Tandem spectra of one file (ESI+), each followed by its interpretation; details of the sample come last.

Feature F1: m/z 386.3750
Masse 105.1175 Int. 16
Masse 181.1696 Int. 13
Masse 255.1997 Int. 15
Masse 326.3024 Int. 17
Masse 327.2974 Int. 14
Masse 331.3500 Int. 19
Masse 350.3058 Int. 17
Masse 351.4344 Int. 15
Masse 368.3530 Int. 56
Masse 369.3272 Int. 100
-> Unassigned. Retention 643 s.

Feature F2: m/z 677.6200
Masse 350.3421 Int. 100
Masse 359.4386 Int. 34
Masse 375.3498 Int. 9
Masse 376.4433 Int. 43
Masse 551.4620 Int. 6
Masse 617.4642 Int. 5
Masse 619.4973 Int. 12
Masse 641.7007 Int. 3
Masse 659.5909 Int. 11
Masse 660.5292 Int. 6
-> Tentative composition C40H82N2NaO4+. This ion alone may not settle the call. Retention 648 s.

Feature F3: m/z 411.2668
Masse 125.1330 Int. 6 [C9H17+]
Masse 175.0162 Int. 59 [C6H8O4P+]
Masse 231.0790 Int. 100 [C10H16O4P+ loss of C13H24]
Masse 287.1417 Int. 2
Masse 299.1421 Int. 2
Masse 323.1843 Int. 1
Masse 329.2440 Int. 3
Masse 355.2049 Int. 52 [C19H32O4P+ loss of C4H8]
Masse 411.2685 Int. 7 [C23H40O4P+ precursor]
-> Tentative composition C23H40O4P+. Retention 666 s.
Ranked candidates for C23H39O4P [M+H]+: CCCCOP(=O)(OCCCC)Oc1ccc(C2CCC(CCC)CC2)cc1 (in silico), p=0.16; other, p=0.84

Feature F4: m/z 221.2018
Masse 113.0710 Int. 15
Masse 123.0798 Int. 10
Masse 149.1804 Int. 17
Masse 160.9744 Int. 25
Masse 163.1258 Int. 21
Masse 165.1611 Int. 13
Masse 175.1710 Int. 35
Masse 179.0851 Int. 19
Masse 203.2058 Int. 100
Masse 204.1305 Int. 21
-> No annotation. Retention 693 s.

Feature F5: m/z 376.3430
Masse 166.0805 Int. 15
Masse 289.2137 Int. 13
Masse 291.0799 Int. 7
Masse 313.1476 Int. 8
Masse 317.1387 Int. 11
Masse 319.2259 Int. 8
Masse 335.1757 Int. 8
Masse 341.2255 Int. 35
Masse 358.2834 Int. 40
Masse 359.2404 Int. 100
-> Tentative composition C21H46NO4+. A better scan would help confirm this. Some main peaks are unassigned, so the spectrum may be mixed. Retention 699 s.

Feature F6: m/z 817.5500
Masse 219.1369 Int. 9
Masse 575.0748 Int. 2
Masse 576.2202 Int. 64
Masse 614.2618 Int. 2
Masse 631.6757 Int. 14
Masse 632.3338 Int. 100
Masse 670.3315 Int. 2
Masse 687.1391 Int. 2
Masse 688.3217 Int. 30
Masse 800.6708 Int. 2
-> Tentative composition C48H73N4O7+. A better scan would help confirm this. Some main peaks are unassigned, so the spectrum may be mixed. Retention 718 s.

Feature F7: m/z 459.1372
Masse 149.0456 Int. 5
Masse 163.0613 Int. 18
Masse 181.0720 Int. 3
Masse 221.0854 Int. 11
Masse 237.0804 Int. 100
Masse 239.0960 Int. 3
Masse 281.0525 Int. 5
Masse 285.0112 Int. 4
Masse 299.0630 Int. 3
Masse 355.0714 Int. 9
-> Formula candidates: C18H27N4O6S2+ (96% of fragment height). Retention 727 s.

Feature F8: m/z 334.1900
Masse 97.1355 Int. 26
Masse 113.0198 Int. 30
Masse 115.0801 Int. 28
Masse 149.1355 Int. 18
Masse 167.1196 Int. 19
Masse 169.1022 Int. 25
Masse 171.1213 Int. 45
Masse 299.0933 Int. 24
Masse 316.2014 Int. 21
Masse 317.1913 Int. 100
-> Fragments with one fitting formula: 169.1022 C13H13+. Retention 768 s.

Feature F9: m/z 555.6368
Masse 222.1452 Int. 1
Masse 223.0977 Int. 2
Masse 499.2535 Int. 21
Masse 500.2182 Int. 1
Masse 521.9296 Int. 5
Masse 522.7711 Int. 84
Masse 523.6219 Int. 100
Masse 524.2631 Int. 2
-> Likely inorganic or metal-containing ion. Retention 773 s.

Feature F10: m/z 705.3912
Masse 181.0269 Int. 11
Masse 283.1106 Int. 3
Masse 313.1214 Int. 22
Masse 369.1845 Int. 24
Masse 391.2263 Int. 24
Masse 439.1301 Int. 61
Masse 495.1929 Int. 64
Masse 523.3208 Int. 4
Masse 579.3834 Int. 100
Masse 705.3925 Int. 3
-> Formula candidates: C42H58O7P+ (100% of fragment height). Retention 779 s.

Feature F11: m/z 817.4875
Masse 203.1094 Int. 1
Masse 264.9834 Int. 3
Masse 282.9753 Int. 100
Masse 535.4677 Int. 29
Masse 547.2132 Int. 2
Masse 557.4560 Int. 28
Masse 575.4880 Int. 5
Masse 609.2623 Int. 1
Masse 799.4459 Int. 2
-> Composition C40H75NaO13P+; not identified further. A better scan would help confirm this. Retention 806 s.

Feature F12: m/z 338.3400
Masse 95.0857 Int. 4 [C7H11+]
Masse 97.1013 Int. 6 [C7H13+]
Masse 111.1172 Int. 5 [C8H15+]
Masse 114.0918 Int. 4 [C6H12NO+]
Masse 128.1075 Int. 4 [C7H14NO+]
Masse 135.1174 Int. 5 [C10H15+]
Masse 149.1331 Int. 5 [C11H17+ loss of C11H27NO]
Masse 303.3060 Int. 19 [C22H39+ loss of H2O + NH3]
Masse 321.3167 Int. 25 [C22H41O+ loss of NH3]
Masse 338.3429 Int. 100 [C22H44NO+ precursor]
-> Tentatively the lipid FA 22:1 amide (C22H43NO, [M+H]+). Retention 839 s.

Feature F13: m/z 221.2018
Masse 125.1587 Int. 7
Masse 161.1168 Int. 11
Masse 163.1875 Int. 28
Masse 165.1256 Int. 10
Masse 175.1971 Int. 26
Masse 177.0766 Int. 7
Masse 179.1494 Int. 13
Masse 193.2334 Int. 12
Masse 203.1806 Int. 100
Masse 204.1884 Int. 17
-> Losses from the precursor: CH2O2 to 175.1971. Retention 963 s.

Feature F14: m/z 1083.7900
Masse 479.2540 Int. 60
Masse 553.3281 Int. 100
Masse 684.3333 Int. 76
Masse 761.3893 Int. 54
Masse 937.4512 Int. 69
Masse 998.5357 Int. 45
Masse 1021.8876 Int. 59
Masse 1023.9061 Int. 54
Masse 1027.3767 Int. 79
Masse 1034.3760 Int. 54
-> Tentative composition C60H116NaO10S2+. This ion alone may not settle the call. Some main peaks are unassigned, so the spectrum may be mixed. Retention 984 s.

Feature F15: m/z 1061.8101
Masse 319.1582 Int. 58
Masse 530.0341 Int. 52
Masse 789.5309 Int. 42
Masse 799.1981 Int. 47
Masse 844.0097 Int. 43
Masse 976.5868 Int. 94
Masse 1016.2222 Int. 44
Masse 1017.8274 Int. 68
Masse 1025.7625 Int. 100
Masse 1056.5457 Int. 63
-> Tentative composition C60H117O10S2+. This ion alone may not settle the call. Retention 985 s.

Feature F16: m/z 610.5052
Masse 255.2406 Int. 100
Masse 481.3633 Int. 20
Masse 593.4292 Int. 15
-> Tentative composition C36H68NO6+. Some main peaks are unassigned, so the spectrum may be mixed. Retention 1021 s.

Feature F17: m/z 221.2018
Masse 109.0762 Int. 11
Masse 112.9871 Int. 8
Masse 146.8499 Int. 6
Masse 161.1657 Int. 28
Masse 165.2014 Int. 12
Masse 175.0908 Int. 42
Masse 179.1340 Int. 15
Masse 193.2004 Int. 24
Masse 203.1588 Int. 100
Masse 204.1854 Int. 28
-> Fragments with one fitting formula: 109.0762 C6H9N2+. Retention 1035 s.

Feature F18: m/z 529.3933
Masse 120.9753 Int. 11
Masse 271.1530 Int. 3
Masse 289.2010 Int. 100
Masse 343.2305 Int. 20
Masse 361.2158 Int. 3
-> Formula candidates: C30H57O5S+ (92% of fragment height). If right, neutral C30H56O5S, [M+H]+. Assuming C30H57O5S+: main product ions: 343.2305 C19H35O3S+, 289.2010 C15H29O5+. Retention 1057 s.

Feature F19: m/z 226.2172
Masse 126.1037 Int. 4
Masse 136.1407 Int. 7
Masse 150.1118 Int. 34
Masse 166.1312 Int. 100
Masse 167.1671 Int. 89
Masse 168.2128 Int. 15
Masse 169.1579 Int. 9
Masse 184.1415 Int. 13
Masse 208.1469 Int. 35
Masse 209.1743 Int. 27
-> Tentative composition C14H28NO+. A better scan would help confirm this. Retention 1061 s.

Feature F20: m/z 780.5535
Masse 95.0857 Int. 2
Masse 146.9824 Int. 100 [C2H5NaO4P+]
Masse 239.2381 Int. 2
Masse 263.2381 Int. 2
Masse 441.2396 Int. 2
Masse 465.2399 Int. 7 [C23H39NaO6P+]
Masse 575.5060 Int. 52 [C37H67O4+]
Masse 597.4881 Int. 92
Masse 721.4814 Int. 22 [C39H71NaO8P+ loss of C3H9N]
Masse 780.5555 Int. 7 [C42H80NNaO8P+ precursor]
-> C42H80NNaO8P+; most likely C42H80NO8P as [M+Na]+. No structure assigned. Class: Glycerophospholipids. Retention 1124 s.

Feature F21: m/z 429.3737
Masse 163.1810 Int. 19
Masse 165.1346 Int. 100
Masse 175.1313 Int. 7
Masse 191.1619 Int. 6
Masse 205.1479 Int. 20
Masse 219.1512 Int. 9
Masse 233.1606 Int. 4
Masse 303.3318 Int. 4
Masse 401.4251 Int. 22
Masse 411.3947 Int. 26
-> Composition C29H49O2+; not identified further. A better scan would help confirm this. Some main peaks are unassigned, so the spectrum may be mixed. Retention 1124 s.

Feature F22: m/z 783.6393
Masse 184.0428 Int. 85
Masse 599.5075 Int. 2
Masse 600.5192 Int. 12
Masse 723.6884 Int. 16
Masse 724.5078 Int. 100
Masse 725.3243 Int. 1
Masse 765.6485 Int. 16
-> Tentative composition C45H88N2O6P+. A better scan would help confirm this. Some main peaks are unassigned, so the spectrum may be mixed. Retention 1233 s.

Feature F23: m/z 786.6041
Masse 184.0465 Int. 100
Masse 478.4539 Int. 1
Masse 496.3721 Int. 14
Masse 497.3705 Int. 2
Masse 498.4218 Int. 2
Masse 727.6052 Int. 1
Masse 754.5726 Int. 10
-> Tentative composition C44H85NO8P+. Retention 1235 s.

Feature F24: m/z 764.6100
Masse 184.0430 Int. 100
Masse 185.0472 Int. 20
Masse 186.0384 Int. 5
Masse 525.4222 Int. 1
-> Tentative composition C42H85NO8P+. The selected precursor is its M+2 isotope peak. Retention 1303 s.

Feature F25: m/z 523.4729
Masse 95.0857 Int. 32 [C7H11+]
Masse 97.1013 Int. 9 [C7H13+]
Masse 109.1015 Int. 23 [C8H13+]
Masse 111.1171 Int. 7 [C8H15+]
Masse 123.1173 Int. 15 [C9H15+]
Masse 137.1331 Int. 8 [C10H17+]
Masse 193.1958 Int. 3 [C14H25+]
Masse 211.2066 Int. 16 [C14H27O+]
Masse 239.2378 Int. 12 [C16H31O+]
Masse 523.4739 Int. 100 [C33H63O4+ precursor]
-> Tentative composition C33H63O4+. Retention 1304 s.

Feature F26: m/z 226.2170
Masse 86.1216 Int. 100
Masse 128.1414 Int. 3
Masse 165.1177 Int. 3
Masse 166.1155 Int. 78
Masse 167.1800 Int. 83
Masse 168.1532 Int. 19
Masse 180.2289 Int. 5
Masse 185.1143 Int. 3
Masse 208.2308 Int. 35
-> Tentative composition C14H28NO+. Retention 1338 s.

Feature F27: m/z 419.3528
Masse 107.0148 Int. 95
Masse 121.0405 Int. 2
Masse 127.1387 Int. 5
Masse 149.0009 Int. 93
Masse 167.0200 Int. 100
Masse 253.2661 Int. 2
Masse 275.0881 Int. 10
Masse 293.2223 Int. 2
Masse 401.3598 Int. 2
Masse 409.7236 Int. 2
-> Tentative composition C27H47O3+. A better scan would help confirm this. Some main peaks are unassigned, so the spectrum may be mixed. Retention 1394 s.

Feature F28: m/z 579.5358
Masse 95.0857 Int. 35 [C7H11+]
Masse 97.1013 Int. 15 [C7H13+]
Masse 109.1015 Int. 26 [C8H13+]
Masse 111.1172 Int. 8 [C8H15+]
Masse 123.1174 Int. 17 [C9H15+]
Masse 137.1332 Int. 9 [C10H17+]
Masse 151.1488 Int. 4 [C11H19+]
Masse 239.2381 Int. 14 [C16H31O+]
Masse 267.2694 Int. 9 [C18H35O+]
Masse 579.5376 Int. 100 [C37H71O4+ precursor]
-> Tentative composition C37H71O4+. Retention 1437 s.

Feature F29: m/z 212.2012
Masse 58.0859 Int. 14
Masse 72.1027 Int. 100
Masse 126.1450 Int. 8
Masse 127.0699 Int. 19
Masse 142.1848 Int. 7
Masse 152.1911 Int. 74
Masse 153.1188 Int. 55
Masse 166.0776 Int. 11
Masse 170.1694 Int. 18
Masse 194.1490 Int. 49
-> Tentative composition C13H26NO+. Retention 1440 s.

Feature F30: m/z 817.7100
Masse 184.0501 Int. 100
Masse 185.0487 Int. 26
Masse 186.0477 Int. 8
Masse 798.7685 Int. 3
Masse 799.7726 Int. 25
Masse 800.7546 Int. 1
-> Tentatively the lipid SM 42:1;O2 (C47H95N2O6P, [M+H]+). The selected precursor is its M+2 isotope peak. Retention 1444 s.

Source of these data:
Sample origin: Homo sapiens
Mass spectrometer: LTQ Velos ETD
Study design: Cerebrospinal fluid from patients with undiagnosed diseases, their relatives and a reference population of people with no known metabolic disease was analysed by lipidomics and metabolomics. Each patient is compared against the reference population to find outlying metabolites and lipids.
Sample metadata: material: cerebrospinal fluid; clinical group: reference population, no known metabolic disease; method: LC-MS/MS lipidomics, positive mode
Dataset: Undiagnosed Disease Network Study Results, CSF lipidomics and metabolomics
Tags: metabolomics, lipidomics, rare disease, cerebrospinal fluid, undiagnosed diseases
